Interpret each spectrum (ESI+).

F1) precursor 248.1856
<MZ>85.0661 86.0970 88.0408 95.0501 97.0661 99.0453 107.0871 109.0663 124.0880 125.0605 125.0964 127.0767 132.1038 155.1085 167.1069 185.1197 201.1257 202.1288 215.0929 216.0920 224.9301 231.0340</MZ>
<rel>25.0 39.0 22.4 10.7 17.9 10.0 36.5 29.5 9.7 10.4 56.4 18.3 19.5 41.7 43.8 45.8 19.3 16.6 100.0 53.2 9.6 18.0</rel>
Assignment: Ion formula probably C12H26NO4+. A better scan would help confirm this. Observed at 0.7 min.

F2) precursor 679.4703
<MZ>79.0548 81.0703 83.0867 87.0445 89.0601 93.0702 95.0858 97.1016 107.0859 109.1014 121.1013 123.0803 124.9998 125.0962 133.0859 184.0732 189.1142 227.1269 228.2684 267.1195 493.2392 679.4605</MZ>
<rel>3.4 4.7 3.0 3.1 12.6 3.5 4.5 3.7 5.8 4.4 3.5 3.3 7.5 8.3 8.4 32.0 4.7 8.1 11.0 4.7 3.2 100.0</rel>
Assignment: Fragments with one fitting formula: 125.0962 C8H13O+, 123.0803 C8H11O+, 121.1013 C9H13+, 109.1014 C8H13+, 107.0859 C8H11+, 97.1016 C7H13+, 95.0858 C7H11+, 93.0702 C7H9+, 89.0601 C4H9O2+, 87.0445 C4H7O2+, 81.0703 C6H9+, 79.0548 C6H7+. Often a marker: 89.0601 (polyethylene glycol unit); isomers are possible. No confident formula. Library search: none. Observed at 4.8 min.

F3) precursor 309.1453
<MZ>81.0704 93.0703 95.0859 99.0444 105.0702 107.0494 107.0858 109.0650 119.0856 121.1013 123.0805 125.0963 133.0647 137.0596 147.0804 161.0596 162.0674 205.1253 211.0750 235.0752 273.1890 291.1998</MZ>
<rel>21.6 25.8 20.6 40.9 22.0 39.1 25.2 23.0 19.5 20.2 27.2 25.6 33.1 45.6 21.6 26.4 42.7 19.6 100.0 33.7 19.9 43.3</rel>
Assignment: Fragments with one fitting formula: 125.0963 C8H13O+, 123.0805 C8H11O+, 121.1013 C9H13+, 119.0856 C9H11+, 109.0650 C7H9O+, 107.0858 C8H11+, 107.0494 C7H7O+, 105.0702 C8H9+, 99.0444 C5H7O2+, 95.0859 C7H11+, 93.0703 C7H9+, 81.0704 C6H9+. No confident formula. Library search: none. Observed at 3.6 min.

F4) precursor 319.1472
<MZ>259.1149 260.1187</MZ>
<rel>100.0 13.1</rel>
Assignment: Ranked ion formulas (unconfirmed): C17H23N2O2S+ (score 0.38, explains 50%). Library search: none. Observed at 0.7 min.

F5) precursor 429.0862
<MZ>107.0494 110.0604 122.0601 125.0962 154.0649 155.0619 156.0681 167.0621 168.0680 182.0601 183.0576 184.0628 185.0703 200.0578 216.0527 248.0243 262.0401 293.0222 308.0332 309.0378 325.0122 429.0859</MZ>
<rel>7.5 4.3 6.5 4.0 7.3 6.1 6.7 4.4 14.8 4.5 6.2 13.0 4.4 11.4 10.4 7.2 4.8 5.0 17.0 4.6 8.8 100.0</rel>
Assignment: Tentatively Cc1cc(O)ccc1N=Nc1ccc(Nc2ccc(S(=O)(=O)O)cc2[N+](=O)[O-])cc1 or a related isomer (C19H16N4O6S, [M+H]+). Likely class: Benzene and substituted derivatives. Estimated probability 0.52. Observed at 4.0 min.
Candidates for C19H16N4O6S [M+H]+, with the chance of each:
- 19% Cc1cc(O)ccc1N=Nc1ccc(Nc2ccc(S(=O)(=O)O)cc2[N+](=O)[O-])cc1
- 3% Cc1ccc(O)c(N=Nc2ccc(Nc3ccc(S(=O)(=O)O)cc3[N+](=O)[O-])cc2)c1 (in silico)
- 78% none of these
Annotated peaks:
- 429.0859 precursor
- 308.0332 C12H10N3O5S+
- 248.0243 C11H8N2O3S+•
- 156.0681 C10H8N2+•
- 122.0601 C7H8NO+
- 110.0604 C6H8NO+
- 107.0494 C7H7O+

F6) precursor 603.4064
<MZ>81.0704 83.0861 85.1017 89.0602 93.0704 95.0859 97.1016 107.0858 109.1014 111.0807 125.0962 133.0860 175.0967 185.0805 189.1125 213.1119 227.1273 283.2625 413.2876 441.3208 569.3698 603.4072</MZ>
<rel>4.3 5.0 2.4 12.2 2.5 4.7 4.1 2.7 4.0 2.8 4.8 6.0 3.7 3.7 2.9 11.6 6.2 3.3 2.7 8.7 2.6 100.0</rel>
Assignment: Ion C30H60NaO10+, likely [M+Na]+ of C30H60O10; structure open. This ion alone may not settle the call. Estimated probability 0.86. Observed at 5.7 min.
Annotated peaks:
- 603.4072 precursor
- 441.3208 C23H46NaO6+
- 413.2876 C21H42NaO6+
- 283.2625 C18H35O2+
- 227.1273 C12H19O4+
- 213.1119 C11H17O4+
- 189.1125 C9H17O4+
- 185.0805 C9H13O4+
- 175.0967 C8H15O4+
- 125.0962 C8H13O+
- 111.0807 C7H11O+
- 109.1014 C8H13+
- 107.0858 C8H11+
- 97.1016 C7H13+
- 95.0859 C7H11+
- 93.0704 C7H9+
- 89.0602 C4H9O2+
- 85.1017 C6H13+
- 83.0861 C6H11+
- 81.0704 C6H9+

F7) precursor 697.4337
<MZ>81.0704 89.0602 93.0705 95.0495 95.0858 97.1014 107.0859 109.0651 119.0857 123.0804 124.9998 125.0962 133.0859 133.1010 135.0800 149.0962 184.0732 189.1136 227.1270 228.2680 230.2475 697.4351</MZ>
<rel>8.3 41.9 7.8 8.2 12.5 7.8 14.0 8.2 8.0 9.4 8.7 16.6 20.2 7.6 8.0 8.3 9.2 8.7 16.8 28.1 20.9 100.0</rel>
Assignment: Fragments with one fitting formula: 149.0962 C10H13O+, 125.0962 C8H13O+, 123.0804 C8H11O+, 119.0857 C9H11+, 109.0651 C7H9O+, 107.0859 C8H11+, 97.1014 C7H13+, 95.0858 C7H11+, 95.0495 C6H7O+, 93.0705 C7H9+, 89.0602 C4H9O2+, 81.0704 C6H9+. Often a marker: 89.0602 (polyethylene glycol unit); isomers are possible. No confident formula. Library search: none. Observed at 4.8 min.

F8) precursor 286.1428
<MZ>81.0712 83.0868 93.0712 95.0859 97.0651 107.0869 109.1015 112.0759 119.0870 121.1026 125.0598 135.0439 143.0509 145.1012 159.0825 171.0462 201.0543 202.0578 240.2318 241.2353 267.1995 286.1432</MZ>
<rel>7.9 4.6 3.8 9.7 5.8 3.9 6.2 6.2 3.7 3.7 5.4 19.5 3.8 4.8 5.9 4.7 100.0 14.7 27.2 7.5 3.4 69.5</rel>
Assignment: Composition C17H20NO3+; not identified further. A better scan would help confirm this. Estimated probability 0.93. Observed at 4.8 min.
Annotated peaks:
- 286.1432 precursor
- 201.0543 C12H9O3+
- 145.1012 C11H13+
- 135.0439 C8H7O2+
- 125.0598 C7H9O2+
- 112.0759 C6H10NO+
- 109.1015 C8H13+
- 97.0651 C6H9O+
- 95.0859 C7H11+

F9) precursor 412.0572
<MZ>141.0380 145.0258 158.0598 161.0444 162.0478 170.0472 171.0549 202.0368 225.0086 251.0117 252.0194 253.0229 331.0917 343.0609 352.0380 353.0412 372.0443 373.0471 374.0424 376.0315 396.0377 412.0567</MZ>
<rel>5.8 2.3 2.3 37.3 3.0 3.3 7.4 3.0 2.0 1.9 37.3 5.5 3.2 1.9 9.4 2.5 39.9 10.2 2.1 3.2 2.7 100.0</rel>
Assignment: Composition C17H13F3N3O4S+; not identified further. Likely class: Naphthalenes. Estimated probability 0.91. Observed at 4.0 min.
Annotated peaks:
- 412.0567 precursor
- 251.0117 C10H7N2O4S+
- 171.0549 C10H7N2O+
- 161.0444 C7H6F3N+•
- 158.0598 C10H8NO+
- 145.0258 C7H4F3+

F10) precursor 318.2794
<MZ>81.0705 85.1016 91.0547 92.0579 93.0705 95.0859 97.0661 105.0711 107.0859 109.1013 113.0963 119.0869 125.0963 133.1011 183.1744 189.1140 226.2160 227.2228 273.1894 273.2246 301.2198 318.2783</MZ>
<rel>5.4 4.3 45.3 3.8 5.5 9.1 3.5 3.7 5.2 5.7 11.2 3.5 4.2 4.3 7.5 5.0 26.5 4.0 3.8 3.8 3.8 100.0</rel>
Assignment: Ion C21H36NO+, likely [M]+ of C21H36NO; structure open. Estimated probability 0.81. Observed at 4.4 min.
Candidates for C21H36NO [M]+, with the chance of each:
- 10% CC(=O)CCCCCCCCCC[N+](C)(C)Cc1ccccc1 (in silico)
- 90% none of these
Annotated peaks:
- 318.2783 precursor
- 226.2160 C14H28NO+
- 183.1744 C12H23O+
- 125.0963 C8H13O+
- 113.0963 C7H13O+
- 109.1013 C8H13+
- 107.0859 C8H11+
- 95.0859 C7H11+
- 93.0705 C7H9+
- 91.0547 C7H7+
- 85.1016 C6H13+
- 81.0705 C6H9+

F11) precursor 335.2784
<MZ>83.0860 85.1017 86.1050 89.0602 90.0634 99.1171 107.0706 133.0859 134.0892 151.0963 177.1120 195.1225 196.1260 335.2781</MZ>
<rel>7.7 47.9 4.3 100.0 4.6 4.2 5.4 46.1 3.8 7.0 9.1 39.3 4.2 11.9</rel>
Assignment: Tentatively 2-[2-[2-(2-decoxyethoxy)ethoxy]ethoxy]ethanol, CCCCCCCCCCOCCOCCOCCOCCO or a related isomer (C18H38O5, [M+H]+). Likely class: Organooxygen compounds. Estimated probability 0.55. Observed at 5.1 min.
Candidates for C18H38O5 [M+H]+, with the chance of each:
- 55% 2-[2-[2-(2-decoxyethoxy)ethoxy]ethoxy]ethanol, CCCCCCCCCCOCCOCCOCCOCCO
- 6% 2-[2-[2-[2-(3-methylnonoxy)ethoxy]ethoxy]ethoxy]ethanol, CCCCCCC(C)CCOCCOCCOCCOCCO
- 3% 2-[2-[2-[2-(2-methylnonoxy)ethoxy]ethoxy]ethoxy]ethanol, CCCCCCCC(C)COCCOCCOCCOCCO
- 36% none of these
Annotated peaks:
- 335.2781 precursor
- 195.1225 C8H19O5+
- 151.0963 C6H15O4+
- 107.0706 C4H11O3+
- 99.1171 C7H15+
- 85.1017 C6H13+
- 83.0860 C6H11+

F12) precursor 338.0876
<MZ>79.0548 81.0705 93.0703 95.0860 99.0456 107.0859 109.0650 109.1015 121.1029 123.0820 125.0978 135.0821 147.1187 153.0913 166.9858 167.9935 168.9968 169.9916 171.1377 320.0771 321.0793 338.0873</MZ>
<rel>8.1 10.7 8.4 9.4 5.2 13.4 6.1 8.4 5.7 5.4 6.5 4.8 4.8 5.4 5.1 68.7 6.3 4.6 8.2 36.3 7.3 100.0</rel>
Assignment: Ion formula probably C16H20NO3S2+. Estimated probability 0.58. Observed at 4.3 min.
Annotated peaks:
- 338.0873 precursor
- 320.0771 C16H18NO2S2+
- 169.9916 C6H4NO3S+
- 167.9935 C7H6NS2+
- 153.0913 C9H13O2+
- 109.1015 C8H13+
- 109.0650 C7H9O+
- 107.0859 C8H11+
- 95.0860 C7H11+
- 93.0703 C7H9+
- 81.0705 C6H9+
- 79.0548 C6H7+

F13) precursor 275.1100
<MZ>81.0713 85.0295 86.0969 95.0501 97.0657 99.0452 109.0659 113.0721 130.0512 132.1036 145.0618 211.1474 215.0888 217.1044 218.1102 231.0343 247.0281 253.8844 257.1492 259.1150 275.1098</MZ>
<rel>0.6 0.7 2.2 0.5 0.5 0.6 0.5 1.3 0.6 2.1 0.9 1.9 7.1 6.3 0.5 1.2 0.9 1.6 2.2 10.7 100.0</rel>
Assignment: Neutral losses: C2H4O2 to 215.0888. Fragments with one fitting formula: 86.0969 C5H12N+. Often a marker: 86.0969 (leucine or isoleucine immonium); isomers are possible. No confident formula. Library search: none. Observed at 0.7 min.

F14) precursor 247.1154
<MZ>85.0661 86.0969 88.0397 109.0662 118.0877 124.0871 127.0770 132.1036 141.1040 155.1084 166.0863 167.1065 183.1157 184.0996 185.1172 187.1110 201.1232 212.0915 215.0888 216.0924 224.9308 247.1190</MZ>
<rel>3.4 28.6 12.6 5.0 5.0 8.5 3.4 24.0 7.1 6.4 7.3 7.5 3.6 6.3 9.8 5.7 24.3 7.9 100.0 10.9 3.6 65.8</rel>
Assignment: Neutral losses: CH4O to 215.0888. Fragments with one fitting formula: 124.0871 C6H10N3+, 88.0397 C3H6NO2+, 86.0969 C5H12N+. Often a marker: 86.0969 (leucine or isoleucine immonium); isomers are possible. No confident formula. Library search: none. Observed at 0.8 min.

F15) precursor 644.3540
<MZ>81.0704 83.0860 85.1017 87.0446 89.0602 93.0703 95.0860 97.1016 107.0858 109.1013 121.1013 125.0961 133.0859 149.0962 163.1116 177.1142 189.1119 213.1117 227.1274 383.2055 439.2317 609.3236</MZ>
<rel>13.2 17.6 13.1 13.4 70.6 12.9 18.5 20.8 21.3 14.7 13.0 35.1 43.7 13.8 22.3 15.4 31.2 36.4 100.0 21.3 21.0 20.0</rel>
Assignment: Fragments with one fitting formula: 149.0962 C10H13O+, 125.0961 C8H13O+, 121.1013 C9H13+, 109.1013 C8H13+, 107.0858 C8H11+, 97.1016 C7H13+, 95.0860 C7H11+, 93.0703 C7H9+, 89.0602 C4H9O2+, 87.0446 C4H7O2+, 85.1017 C6H13+, 83.0860 C6H11+, 81.0704 C6H9+. Often a marker: 89.0602 (polyethylene glycol unit); isomers are possible. Ranked ion formulas (unconfirmed): C34H50N3O9+ (score 0.12, explains 96%). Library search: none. Observed at 5.0 min.

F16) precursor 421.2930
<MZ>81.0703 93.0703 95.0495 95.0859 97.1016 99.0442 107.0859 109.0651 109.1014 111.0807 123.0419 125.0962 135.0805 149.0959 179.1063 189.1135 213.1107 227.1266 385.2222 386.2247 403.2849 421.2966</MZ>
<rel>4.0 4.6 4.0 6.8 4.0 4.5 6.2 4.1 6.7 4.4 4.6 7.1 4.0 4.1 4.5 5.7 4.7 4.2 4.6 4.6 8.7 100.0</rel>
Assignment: Fragments with one fitting formula: 135.0805 C9H11O+, 125.0962 C8H13O+, 111.0807 C7H11O+, 109.1014 C8H13+, 109.0651 C7H9O+, 107.0859 C8H11+, 99.0442 C5H7O2+, 97.1016 C7H13+, 95.0859 C7H11+, 95.0495 C6H7O+, 93.0703 C7H9+, 81.0703 C6H9+. Ranked ion formulas (unconfirmed): C24H38N4NaO+ (score 0.08, explains 76%). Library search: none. Observed at 4.2 min.

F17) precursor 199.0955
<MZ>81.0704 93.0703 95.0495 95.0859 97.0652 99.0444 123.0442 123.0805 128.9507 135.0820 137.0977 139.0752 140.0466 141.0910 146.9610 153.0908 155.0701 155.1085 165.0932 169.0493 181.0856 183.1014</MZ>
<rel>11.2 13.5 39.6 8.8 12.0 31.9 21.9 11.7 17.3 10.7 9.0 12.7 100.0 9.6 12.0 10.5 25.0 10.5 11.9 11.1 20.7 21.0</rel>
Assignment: Ion formula probably C10H15O4+. A better scan would help confirm this. Estimated probability 0.76. Observed at 1.6 min.
Annotated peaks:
- 181.0856 C10H13O3+
- 169.0493 C8H9O4+
- 155.0701 C8H11O3+
- 153.0908 C9H13O2+
- 141.0910 C8H13O2+
- 140.0466 C7H8O3+•
- 139.0752 C8H11O2+
- 123.0805 C8H11O+
- 123.0442 C7H7O2+
- 99.0444 C5H7O2+
- 97.0652 C6H9O+
- 95.0859 C7H11+
- 95.0495 C6H7O+
- 93.0703 C7H9+
- 81.0704 C6H9+

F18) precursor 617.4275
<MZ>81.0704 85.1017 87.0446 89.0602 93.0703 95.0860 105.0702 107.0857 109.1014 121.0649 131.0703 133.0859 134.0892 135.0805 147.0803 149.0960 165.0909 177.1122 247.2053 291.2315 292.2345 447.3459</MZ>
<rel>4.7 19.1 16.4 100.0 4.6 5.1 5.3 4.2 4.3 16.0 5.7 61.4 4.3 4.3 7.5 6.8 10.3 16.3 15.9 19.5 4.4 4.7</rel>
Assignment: Likely Nonoxynol-9, CCCCCCCCCc1ccc(OCCOCCOCCOCCOCCOCCOCCOCCOCCO)cc1 or a close isomer (C33H60O10, [M+H]+). Estimated probability 0.81. Observed at 5.4 min.
Candidates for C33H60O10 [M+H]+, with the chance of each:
- 49% Nonoxynol-9, CCCCCCCCCc1ccc(OCCOCCOCCOCCOCCOCCOCCOCCOCCO)cc1
- 10% CCC(C)CCC(CC)c1ccc(OCCOCCOCCOCCOCCOCCOCCOCCOCCO)cc1
- 6% CCCCCCCCCc1ccccc1OCCOCCOCCOCCOCCOCCOCCOCCOCCO
- 4% CCC(C)CC(C)(CC)c1ccc(OCCOCCOCCOCCOCCOCCOCCOCCOCCO)cc1
- 31% none of these
Annotated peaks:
- 291.2315 C19H31O2+
- 247.2053 C17H27O+
- 177.1122 C8H17O4+
- 165.0909 C10H13O2+
- 149.0960 C10H13O+
- 147.0803 C10H11O+
- 135.0805 C9H11O+
- 131.0703 C6H11O3+
- 121.0649 C8H9O+
- 109.1014 C8H13+
- 107.0857 C8H11+
- 105.0702 C8H9+
- 95.0860 C7H11+
- 93.0703 C7H9+
- 89.0602 C4H9O2+
- 87.0446 C4H7O2+
- 85.1017 C6H13+
- 81.0704 C6H9+

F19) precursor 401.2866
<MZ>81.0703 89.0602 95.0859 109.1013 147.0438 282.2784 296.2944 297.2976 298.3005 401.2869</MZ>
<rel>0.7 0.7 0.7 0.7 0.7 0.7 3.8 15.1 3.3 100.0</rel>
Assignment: Composition C20H42NaO6+; not identified further. This ion alone may not settle the call. Observed at 5.2 min.

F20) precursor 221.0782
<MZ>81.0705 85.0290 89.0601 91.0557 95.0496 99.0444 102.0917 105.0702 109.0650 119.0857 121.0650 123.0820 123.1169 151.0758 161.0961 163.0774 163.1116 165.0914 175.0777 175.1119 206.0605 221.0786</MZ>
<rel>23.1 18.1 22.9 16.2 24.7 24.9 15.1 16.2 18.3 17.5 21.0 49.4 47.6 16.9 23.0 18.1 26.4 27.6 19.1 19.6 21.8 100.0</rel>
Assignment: Ion formula probably C10H14NaO4+. Some main peaks are unassigned, so the spectrum may be mixed. Observed at 1.9 min.

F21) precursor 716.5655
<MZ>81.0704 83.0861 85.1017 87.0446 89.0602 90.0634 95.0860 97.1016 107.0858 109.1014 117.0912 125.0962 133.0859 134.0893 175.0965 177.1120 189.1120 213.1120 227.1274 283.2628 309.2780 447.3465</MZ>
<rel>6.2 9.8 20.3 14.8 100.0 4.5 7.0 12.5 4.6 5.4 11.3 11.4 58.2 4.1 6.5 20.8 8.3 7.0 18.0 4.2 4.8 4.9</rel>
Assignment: Ranked ion formulas (unconfirmed): C40H78NO9+ (score 0.85, explains 94%). Top candidate: [M+H]+ of C40H77NO9. Assuming C40H78NO9+: fragment formulas: 309.2780 C20H37O2+, 283.2628 C18H35O2+, 227.1274 C12H19O4+, 213.1120 C11H17O4+, 189.1120 C9H17O4+, 175.0965 C8H15O4+, 125.0962 C8H13O+, 117.0912 C6H13O2+, 109.1014 C8H13+, 107.0858 C8H11+, 97.1016 C7H13+, 95.0860 C7H11+, 87.0446 C4H7O2+, 85.1017 C6H13+, 83.0861 C6H11+, 81.0704 C6H9+. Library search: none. Observed at 5.7 min.

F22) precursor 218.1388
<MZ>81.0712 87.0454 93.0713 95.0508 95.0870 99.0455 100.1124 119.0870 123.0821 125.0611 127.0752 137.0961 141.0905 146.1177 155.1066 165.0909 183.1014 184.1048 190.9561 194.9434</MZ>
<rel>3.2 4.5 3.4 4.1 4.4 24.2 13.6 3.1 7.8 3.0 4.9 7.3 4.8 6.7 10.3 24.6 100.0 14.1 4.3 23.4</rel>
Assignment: Ion C10H20NO4+, likely [M+NH4]+ of C10H16O4; structure open. A better scan would help confirm this. Estimated probability 0.92. Observed at 1.4 min.
Candidates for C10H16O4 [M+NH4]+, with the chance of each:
- 21% 6,9-dioxo-decanoic acid, CC(=O)CCC(=O)CCCCC(=O)O
- 79% none of these
Annotated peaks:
- 183.1014 C10H15O3+
- 165.0909 C10H13O2+
- 155.1066 C9H15O2+
- 141.0905 C8H13O2+
- 137.0961 C9H13O+
- 127.0752 C7H11O2+

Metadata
Source given for the study: environmental samples
Acquired on: Q Exactive
Run details: material: surface swab; setting: roommates apartment; extract: 50% ethanol swab
Data set: MS Human Habitat Group 4
